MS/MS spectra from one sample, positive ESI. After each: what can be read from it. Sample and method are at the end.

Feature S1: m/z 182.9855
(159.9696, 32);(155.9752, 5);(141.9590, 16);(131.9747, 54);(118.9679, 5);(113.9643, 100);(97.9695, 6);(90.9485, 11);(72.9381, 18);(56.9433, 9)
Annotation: Reads as inorganic or metal-containing ion. Retention 383 s.

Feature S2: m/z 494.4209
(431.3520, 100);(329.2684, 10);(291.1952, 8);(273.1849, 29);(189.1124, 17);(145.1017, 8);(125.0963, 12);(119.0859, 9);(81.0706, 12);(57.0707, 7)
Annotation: Tentative formulas, best first: C30H56NO4+ (87% of fragment height). If C30H56NO4+: assigned ions: 431.3520 C28H47O3+, 329.2684 C19H37O4+, 189.1124 C9H17O4+, 145.1017 C11H13+, 125.0963 C8H13O+, 119.0859 C9H11+, 81.0706 C6H9+, 57.0707 C4H9+. Retention 387 s.

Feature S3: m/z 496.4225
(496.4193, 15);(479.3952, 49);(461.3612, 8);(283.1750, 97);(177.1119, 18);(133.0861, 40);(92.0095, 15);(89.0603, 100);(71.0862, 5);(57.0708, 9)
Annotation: Tentatively 3,6,9,12,15,18-Hexaoxadotriacontan-1-ol, CCCCCCCCCCCCCCOCCOCCOCCOCCOCCOCCO or a related isomer (C26H54O7, [M+NH4]+). Retention 365 s.
Structure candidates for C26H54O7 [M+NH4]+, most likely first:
  3,6,9,12,15,18-Hexaoxadotriacontan-1-ol, CCCCCCCCCCCCCCOCCOCCOCCOCCOCCOCCO (0.56)
  other (0.44)
Annotated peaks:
  m/z 496.4193 C26H58NO7+ precursor
  m/z 479.3952 C26H55O7+
  m/z 283.1750 C12H27O7+
  m/z 71.0862 C5H11+
  m/z 57.0708 C4H9+

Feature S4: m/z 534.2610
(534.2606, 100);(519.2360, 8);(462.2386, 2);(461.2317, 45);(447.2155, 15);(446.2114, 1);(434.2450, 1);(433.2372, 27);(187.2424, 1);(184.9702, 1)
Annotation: Tentative formulas, best first: C28H41NO7P+ (89% of fragment height). Retention 378 s.

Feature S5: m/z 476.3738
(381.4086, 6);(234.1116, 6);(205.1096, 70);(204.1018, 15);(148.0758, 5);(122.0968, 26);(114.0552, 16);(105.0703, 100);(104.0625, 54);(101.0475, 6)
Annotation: Best ion formula, uncertain: C29H50NO4+. A better scan would help confirm this. Retention 387 s.
Annotated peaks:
  m/z 234.1116 C13H16NO3+
  m/z 205.1096 C12H15NO2+•
  m/z 204.1018 C12H14NO2+
  m/z 105.0703 C8H9+
  m/z 104.0625 C8H8+•

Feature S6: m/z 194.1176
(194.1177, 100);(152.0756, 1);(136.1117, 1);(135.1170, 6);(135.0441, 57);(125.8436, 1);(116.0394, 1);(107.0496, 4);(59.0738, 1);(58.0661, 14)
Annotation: Ion C11H16NO2+, likely [M]+ of C11H16NO2; structure open. Retention 366 s.
Structure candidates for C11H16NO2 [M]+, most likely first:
  (4-carboxyphenyl)methyl-trimethylazanium, C[N+](C)(C)Cc1ccc(C(=O)O)cc1 (0.56)
  (3-carboxyphenyl)methyl-trimethylazanium, C[N+](C)(C)Cc1cccc(C(=O)O)c1 (0.06)
  other (0.38)
Annotated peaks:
  m/z 194.1177 C11H16NO2+ precursor
  m/z 135.1170 C10H15+
  m/z 135.0441 C8H7O2+
  m/z 107.0496 C7H7O+
  m/z 58.0661 C3H8N+

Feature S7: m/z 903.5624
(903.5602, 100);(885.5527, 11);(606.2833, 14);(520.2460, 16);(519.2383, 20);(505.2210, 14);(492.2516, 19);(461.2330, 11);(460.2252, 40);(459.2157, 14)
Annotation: Ion C55H75N4O7+, likely [M+H]+ of C55H74N4O7; structure open. Class: Tetrapyrroles and derivatives. Retention 385 s.
Structure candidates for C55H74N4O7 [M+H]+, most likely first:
  C=Cc1c(C)c2cc3nc(c4c5nc(cc6[nH]c(cc1[nH]2)c(C)c6CC)C(C)=C5C(=O)OC4(O)C(=O)OC)C(CCC(=O)OCC=C(C)CCCC(C)CCCC(C)CCCC(C)C)C3C (0.18)
  C=Cc1c(C)c2cc3nc(c4c5nc(cc6[nH]c(cc1[nH]2)c(C)c6CC)C(C)=C5C1(O)OOC41C(=O)OC)C(CCC(=O)OCC=C(C)CCCC(C)CCCC(C)CCCC(C)C)C3C (0.03)
  other (0.79)
Annotated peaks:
  m/z 903.5602 C55H75N4O7+ precursor
  m/z 885.5527 C55H73N4O6+
  m/z 606.2833 C38H40NO6+
  m/z 520.2460 C29H34N3O6+
  m/z 505.2210 C30H33O7+

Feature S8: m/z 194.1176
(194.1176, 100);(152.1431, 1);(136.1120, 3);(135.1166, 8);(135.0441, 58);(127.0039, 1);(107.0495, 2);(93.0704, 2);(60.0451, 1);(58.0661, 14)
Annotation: Ion C11H16NO2+, likely [M]+ of C11H16NO2; structure open. Retention 390 s.
Structure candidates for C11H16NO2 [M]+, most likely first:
  (4-carboxyphenyl)methyl-trimethylazanium, C[N+](C)(C)Cc1ccc(C(=O)O)cc1 (0.56)
  (3-carboxyphenyl)methyl-trimethylazanium, C[N+](C)(C)Cc1cccc(C(=O)O)c1 (0.06)
  other (0.38)
Annotated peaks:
  m/z 194.1176 C11H16NO2+ precursor
  m/z 136.1120 C9H14N+
  m/z 135.1166 C10H15+
  m/z 135.0441 C8H7O2+
  m/z 58.0661 C3H8N+

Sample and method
Source: Limonia acidissima
Instrument: Q Exactive
Study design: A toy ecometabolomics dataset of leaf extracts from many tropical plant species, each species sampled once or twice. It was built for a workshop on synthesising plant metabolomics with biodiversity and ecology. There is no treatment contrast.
This injection: material: leaves; method: Q Exactive, reverse phase C18, ESI positive; extract: ethyl acetate (100%)
Study: sdiv ecometabolomics toydataset
